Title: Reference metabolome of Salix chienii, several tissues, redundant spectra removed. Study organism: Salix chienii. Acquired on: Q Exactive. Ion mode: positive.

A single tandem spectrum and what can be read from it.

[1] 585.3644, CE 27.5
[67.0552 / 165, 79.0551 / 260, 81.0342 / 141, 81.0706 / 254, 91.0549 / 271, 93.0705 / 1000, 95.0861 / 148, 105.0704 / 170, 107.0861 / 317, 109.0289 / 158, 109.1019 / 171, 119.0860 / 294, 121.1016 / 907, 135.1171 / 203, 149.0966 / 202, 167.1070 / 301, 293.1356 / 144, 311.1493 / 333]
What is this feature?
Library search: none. Candidate ion formulas, none certain: C31H53O10+, score 0.72. Assuming C31H53O10+: fragments: 311.1493 C16H23O6+, 167.1070 C10H15O2+, 149.0966 C10H13O+, 135.1171 C10H15+, 121.1016 C9H13+, 119.0860 C9H11+, 109.1019 C8H13+, 109.0289 C6H5O2+, 107.0861 C8H11+, 105.0704 C8H9+, 95.0861 C7H11+, 93.0705 C7H9+, 91.0549 C7H7+, 81.0706 C6H9+, 81.0342 C5H5O+, 79.0551 C6H7+, 67.0552 C5H7+.
